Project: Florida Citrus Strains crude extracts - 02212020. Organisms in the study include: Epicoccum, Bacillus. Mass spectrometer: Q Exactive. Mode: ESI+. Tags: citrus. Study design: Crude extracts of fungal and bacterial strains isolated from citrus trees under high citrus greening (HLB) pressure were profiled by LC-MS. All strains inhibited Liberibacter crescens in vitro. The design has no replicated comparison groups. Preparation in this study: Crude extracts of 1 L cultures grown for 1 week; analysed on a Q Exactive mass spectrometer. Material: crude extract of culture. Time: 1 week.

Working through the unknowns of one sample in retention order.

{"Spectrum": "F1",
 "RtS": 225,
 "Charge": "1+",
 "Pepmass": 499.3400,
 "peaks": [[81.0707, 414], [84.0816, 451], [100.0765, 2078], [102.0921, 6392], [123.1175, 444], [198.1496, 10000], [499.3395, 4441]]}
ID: Ranked ion formulas (unconfirmed): C26H47N2O7+ 0.74. Under C26H47N2O7+: main product ions: 198.1496 C11H20NO2+, 123.1175 C9H15+, 102.0921 C5H12NO+, 100.0765 C5H10NO+, 84.0816 C5H10N+, 81.0707 C6H9+. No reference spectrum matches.

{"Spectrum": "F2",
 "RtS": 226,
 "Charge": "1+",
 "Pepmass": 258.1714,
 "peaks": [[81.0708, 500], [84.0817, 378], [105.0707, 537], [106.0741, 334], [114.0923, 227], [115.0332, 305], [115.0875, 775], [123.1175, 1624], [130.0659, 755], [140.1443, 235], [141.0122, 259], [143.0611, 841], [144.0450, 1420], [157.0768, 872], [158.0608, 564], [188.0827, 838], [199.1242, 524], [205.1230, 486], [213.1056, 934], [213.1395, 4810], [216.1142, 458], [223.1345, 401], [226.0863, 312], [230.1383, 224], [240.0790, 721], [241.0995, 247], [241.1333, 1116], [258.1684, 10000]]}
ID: By mass alone: 157.0768 C10H9N2+, 143.0611 C9H7N2+, 123.1175 C9H15+, 84.0817 C5H10N+, 81.0708 C6H9+. Formula: undetermined. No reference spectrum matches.

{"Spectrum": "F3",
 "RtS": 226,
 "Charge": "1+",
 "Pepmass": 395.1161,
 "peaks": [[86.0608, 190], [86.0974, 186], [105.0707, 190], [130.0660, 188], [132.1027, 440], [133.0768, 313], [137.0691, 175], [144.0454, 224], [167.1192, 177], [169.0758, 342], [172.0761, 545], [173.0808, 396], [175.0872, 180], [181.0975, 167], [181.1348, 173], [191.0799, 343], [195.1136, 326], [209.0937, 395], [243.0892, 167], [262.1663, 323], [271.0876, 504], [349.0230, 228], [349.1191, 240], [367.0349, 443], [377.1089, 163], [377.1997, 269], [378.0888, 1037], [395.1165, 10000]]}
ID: Ion C18H20N4NaO3S+, likely [M+Na]+ of C18H20N4O3S; structure open. Class: Carboxylic acids and derivatives. This ion alone may not settle the call. Estimated probability 0.92.
Peak assignments: 395.1165 precursor; 271.0876 C10H15N4O3S+; 209.0937 C10H13N2O3+; 195.1136 C10H15N2O2+; 191.0799 C8H12N2NaO2+; 181.1348 C10H17N2O+; 181.0975 C9H13N2O2+; 175.0872 C10H11N2O+; 173.0808 C7H10N4Na+; 172.0761 C11H10NO+; 167.1192 C9H15N2O+; 137.0691 C5H10N2NaO+; 133.0768 C8H9N2+; 132.1027 C6H14NO2+; 130.0660 C9H8N+; 105.0707 C8H9+; 86.0974 C5H12N+; 86.0608 C4H8NO+

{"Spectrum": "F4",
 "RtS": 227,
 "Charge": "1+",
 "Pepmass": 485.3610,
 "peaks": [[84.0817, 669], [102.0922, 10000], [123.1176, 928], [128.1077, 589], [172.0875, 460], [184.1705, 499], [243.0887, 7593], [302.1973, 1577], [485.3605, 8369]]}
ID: Tentatively CC1(C)CC(OC(=O)CCC(=O)OC2CC(C)(C)N(CCO)C(C)(C)C2)CC(C)(C)N1CCO or a related isomer (C26H48N2O6, [M+H]+). Estimated probability 0.52.
Possible structures for C26H48N2O6 [M+H]+ (probability): 0.48 CC1(C)CC(OC(=O)CCC(=O)OC2CC(C)(C)N(CCO)C(C)(C)C2)CC(C)(C)N1CCO; 0.04 CCON1C(C)(C)CC(OC(=O)CCC(=O)OC2CC(C)(C)N(OCC)C(C)(C)C2)CC1(C)C; 0.48 not listed
Peak assignments: 485.3605 precursor; 302.1973 C15H28NO5+; 184.1705 C11H22NO+; 128.1077 C7H14NO+; 123.1176 C9H15+; 102.0922 C5H12NO+; 84.0817 C5H10N+

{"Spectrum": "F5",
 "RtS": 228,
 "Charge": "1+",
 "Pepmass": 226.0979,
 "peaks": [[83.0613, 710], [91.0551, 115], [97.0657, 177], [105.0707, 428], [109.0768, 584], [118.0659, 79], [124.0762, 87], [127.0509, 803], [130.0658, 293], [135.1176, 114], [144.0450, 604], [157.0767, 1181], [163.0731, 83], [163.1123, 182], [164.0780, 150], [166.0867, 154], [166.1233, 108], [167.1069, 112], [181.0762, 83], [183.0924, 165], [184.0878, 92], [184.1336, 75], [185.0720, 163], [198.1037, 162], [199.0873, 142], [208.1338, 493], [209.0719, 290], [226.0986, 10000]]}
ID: Best ion formula, uncertain: C13H12N3O+. Estimated probability 0.56.
Peak assignments: 226.0986 precursor; 209.0719 C13H9N2O+; 199.0873 C12H11N2O+; 198.1037 C12H12N3+; 185.0720 C11H9N2O+; 184.0878 C11H10N3+; 183.0924 C12H11N2+; 181.0762 C12H9N2+; 157.0767 C10H9N2+; 144.0450 C9H6NO+; 130.0658 C9H8N+; 118.0659 C8H8N+; 105.0707 C8H9+; 91.0551 C7H7+; 83.0613 C4H7N2+

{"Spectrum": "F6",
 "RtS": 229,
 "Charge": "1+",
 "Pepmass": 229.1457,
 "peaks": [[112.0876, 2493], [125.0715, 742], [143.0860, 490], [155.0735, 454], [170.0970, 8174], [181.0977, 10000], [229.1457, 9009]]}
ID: Ion C13H17N4+, likely [M+H]+ of C13H16N4; structure open. Estimated probability 0.86.
Peak assignments: 229.1457 precursor; 170.0970 C12H12N+; 143.0860 C11H11+; 112.0876 C5H10N3+

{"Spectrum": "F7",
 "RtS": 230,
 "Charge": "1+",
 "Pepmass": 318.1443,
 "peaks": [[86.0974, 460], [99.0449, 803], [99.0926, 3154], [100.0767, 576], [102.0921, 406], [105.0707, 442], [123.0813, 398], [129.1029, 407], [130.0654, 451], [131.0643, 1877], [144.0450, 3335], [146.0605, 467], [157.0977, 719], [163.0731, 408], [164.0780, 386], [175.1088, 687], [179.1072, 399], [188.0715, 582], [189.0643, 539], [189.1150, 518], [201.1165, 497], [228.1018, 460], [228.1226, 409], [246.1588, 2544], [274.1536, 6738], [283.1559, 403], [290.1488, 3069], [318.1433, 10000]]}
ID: Best ion formula, uncertain: C14H21N3NaO4+. Estimated probability 0.77.
Peak assignments: 318.1433 precursor; 290.1488 C13H21N3NaO3+; 274.1536 C13H21N3NaO2+; 246.1588 C12H21N3NaO+; 189.0643 C8H10N2NaO2+; 188.0715 C11H10NO2+; 179.1072 C11H15O2+; 175.1088 C7H15N2O3+; 157.0977 C7H13N2O2+; 146.0605 C9H8NO+; 144.0450 C9H6NO+; 130.0654 C9H8N+; 129.1029 C6H13N2O+; 123.0813 C8H11O+; 105.0707 C8H9+; 102.0921 C5H12NO+; 100.0767 C5H10NO+; 99.0926 C5H11N2+; 99.0449 C5H7O2+; 86.0974 C5H12N+

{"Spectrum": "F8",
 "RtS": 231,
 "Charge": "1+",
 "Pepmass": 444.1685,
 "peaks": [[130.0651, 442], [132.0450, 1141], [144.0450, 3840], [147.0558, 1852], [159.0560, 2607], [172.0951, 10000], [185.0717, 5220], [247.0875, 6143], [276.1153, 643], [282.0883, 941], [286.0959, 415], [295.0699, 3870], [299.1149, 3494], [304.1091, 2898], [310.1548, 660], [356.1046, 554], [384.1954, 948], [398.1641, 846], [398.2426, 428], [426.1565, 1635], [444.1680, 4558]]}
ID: Ion C24H22N5O4+, likely [M+H]+ of C24H21N5O4; structure open. Estimated probability 0.81.
Peak assignments: 444.1680 precursor; 398.1641 C23H20N5O2+; 356.1046 C21H14N3O3+; 304.1091 C18H14N3O2+; 299.1149 C15H15N4O3+; 286.0959 C13H12N5O3+; 282.0883 C15H12N3O3+; 276.1153 C17H14N3O+; 247.0875 C16H11N2O+; 185.0717 C11H9N2O+; 159.0560 C9H7N2O+; 147.0558 C8H7N2O+; 144.0450 C9H6NO+; 132.0450 C8H6NO+; 130.0651 C9H8N+

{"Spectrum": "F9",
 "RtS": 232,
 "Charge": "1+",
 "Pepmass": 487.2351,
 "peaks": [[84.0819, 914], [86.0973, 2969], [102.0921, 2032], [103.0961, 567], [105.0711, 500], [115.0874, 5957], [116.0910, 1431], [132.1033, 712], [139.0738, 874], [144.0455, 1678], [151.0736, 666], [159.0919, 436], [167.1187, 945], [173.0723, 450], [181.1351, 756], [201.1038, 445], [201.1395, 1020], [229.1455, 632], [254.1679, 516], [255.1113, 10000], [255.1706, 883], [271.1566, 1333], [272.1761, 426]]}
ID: By mass alone: 167.1187 C9H15N2O+, 115.0874 C5H11N2O+, 102.0921 C5H12NO+, 86.0973 C5H12N+. Formula: undetermined. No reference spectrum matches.

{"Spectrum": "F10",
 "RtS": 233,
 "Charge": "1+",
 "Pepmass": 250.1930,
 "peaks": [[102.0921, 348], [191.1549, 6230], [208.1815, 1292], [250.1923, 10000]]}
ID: Ion C14H24N3O+, likely [M+H]+ of C14H23N3O; structure open. Estimated probability 0.81.
Possible structures for C14H23N3O [M+H]+ (probability): 0.15 CC(=O)NCCCCCc1nc(C)c(C)nc1C (in silico); 0.85 not listed
Peak assignments: 250.1923 precursor; 208.1815 C12H22N3+; 191.1549 C12H19N2+; 102.0921 C5H12NO+

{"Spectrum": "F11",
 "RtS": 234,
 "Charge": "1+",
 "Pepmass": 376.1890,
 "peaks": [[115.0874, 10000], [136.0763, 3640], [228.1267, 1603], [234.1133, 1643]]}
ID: By mass alone: 136.0763 C8H10NO+, 115.0874 C5H11N2O+. Ranked ion formulas (unconfirmed): C19H26N3O5+ 0.41. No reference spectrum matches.

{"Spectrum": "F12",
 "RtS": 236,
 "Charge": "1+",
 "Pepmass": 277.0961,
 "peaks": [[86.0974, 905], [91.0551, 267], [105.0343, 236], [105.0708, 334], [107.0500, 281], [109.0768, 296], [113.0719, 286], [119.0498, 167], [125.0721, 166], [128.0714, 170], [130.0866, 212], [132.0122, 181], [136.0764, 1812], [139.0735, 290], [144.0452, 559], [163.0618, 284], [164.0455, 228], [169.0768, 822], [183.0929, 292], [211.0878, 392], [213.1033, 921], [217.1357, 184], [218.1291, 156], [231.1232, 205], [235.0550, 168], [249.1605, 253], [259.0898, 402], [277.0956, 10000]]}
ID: Mass differences fit C2H8NO4P to 136.0764. By mass alone: 136.0764 C8H10NO+, 128.0714 C6H10NO2+, 125.0721 C6H9N2O+, 113.0719 C5H9N2O+, 109.0768 C6H9N2+, 107.0500 C7H7O+, 105.0708 C8H9+, 91.0551 C7H7+, 86.0974 C5H12N+. Formula: undetermined. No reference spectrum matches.

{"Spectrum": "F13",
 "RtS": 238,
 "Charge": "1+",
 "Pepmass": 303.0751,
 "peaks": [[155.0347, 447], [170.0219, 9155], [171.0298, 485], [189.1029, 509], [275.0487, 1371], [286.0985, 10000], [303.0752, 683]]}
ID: Ion formula C16H12N2NaO3+; adduct and structure open. This ion alone may not settle the call.

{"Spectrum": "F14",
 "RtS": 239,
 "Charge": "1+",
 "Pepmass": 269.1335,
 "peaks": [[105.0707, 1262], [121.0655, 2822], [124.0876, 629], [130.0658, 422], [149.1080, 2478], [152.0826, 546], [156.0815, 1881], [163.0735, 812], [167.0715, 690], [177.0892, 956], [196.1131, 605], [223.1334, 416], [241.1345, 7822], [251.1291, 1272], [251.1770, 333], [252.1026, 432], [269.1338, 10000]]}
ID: By mass alone: 149.1080 C9H13N2+, 121.0655 C8H9O+, 105.0707 C8H9+. Formula: undetermined. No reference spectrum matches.

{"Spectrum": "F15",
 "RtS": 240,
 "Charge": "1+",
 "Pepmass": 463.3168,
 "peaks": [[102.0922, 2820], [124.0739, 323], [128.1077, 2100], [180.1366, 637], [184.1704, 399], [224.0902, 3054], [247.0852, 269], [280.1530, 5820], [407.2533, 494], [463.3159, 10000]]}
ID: Ion C24H44N2NaO5+, likely [M+Na]+ of C24H44N2O5; structure open. This ion alone may not settle the call. Estimated probability 0.84.
Peak assignments: 463.3159 precursor; 407.2533 C20H36N2NaO5+; 280.1530 C13H23NNaO4+; 224.0902 C9H15NNaO4+; 184.1704 C11H22NO+; 180.1366 C9H19NNaO+; 128.1077 C7H14NO+; 124.0739 C5H11NNaO+; 102.0922 C5H12NO+

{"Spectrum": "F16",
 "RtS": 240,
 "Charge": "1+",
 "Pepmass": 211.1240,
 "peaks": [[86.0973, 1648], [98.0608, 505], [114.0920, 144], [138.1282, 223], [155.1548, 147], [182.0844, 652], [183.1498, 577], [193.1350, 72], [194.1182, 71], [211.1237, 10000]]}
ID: Ion C14H15N2+, likely [M+H]+ of C14H14N2; structure open.

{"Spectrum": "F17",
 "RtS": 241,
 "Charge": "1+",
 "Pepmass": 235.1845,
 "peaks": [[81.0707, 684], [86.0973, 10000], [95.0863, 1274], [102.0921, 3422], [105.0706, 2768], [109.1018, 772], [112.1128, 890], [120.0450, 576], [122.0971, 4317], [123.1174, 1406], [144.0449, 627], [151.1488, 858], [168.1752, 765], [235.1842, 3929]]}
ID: Ranked ion formulas (unconfirmed): C11H27N2OS+ 0.84. If right, neutral C11H26N2OS, [M+H]+. Under C11H27N2OS+: fragments: 168.1752 C11H22N+, 151.1488 C11H19+, 123.1174 C9H15+, 122.0971 C8H12N+, 112.1128 C7H14N+, 109.1018 C8H13+, 105.0706 C8H9+, 102.0921 C5H12NO+, 95.0863 C7H11+, 86.0973 C5H12N+, 81.0707 C6H9+. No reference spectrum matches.

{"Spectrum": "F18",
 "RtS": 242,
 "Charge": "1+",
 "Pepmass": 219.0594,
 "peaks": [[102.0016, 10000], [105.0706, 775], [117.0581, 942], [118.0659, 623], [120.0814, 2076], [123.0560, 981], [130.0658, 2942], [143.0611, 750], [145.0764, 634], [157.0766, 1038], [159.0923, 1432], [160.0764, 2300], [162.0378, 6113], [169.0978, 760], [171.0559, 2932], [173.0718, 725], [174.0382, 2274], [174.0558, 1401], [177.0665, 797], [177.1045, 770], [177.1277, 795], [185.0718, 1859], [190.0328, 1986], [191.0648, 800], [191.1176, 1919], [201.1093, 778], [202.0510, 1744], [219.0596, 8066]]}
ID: Mass differences fit H2S to 185.0718, CH3NO to 174.0382, CH4S to 171.0559. Ranked ion formulas (unconfirmed): C11H11N2OS+ 0.85. If right, neutral C11H10N2OS, [M+H]+. Under C11H11N2OS+: assigned ions: 191.0648 C10H11N2S+, 190.0328 C10H8NOS+, 185.0718 C11H9N2O+, 174.0382 C10H8NS+, 173.0718 C10H9N2O+, 171.0559 C10H7N2O+, 162.0378 C9H8NS+, 160.0764 C10H10NO+, 159.0923 C10H11N2+, 157.0766 C10H9N2+, 145.0764 C9H9N2+, 143.0611 C9H7N2+, 130.0658 C9H8N+, 123.0560 C6H7N2O+, 120.0814 C8H10N+, 118.0659 C8H8N+, 105.0706 C8H9+, 102.0016 C3H4NOS+. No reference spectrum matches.

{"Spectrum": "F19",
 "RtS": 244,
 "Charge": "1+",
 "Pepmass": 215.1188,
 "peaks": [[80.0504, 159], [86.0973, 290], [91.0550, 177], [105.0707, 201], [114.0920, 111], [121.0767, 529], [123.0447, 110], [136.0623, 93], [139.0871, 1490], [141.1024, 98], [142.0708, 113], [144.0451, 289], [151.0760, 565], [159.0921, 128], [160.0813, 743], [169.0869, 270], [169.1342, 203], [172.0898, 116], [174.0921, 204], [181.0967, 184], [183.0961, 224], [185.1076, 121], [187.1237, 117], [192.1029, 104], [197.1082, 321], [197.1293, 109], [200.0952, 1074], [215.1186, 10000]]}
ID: Ion C13H15N2O+, likely [M+H]+ of C13H14N2O; structure open. Estimated probability 0.82.
Possible structures for C13H14N2O [M+H]+ (probability): 0.10 harmaline, COc1ccc2c3c([nH]c2c1)C(C)=NCC3; 0.06 6-methoxy-1-methyl-3,4-dihydro-2H-pyrido[3,4-b]indole, COc1ccc2c(c1)=C1CCNC(C)=C1N=2; 0.04 C=C1Cc2c([nH]c3ccc(OC)cc23)CN1; 0.80 not listed
Peak assignments: 215.1186 precursor; 200.0952 C12H12N2O+•; 197.1082 C13H13N2+; 187.1237 C12H15N2+; 185.1076 C12H13N2+; 174.0921 C11H12NO+; 159.0921 C10H11N2+; 144.0451 C9H6NO+; 139.0871 C7H11N2O+; 121.0767 C7H9N2+; 105.0707 C8H9+; 91.0550 C7H7+; 80.0504 C5H6N+
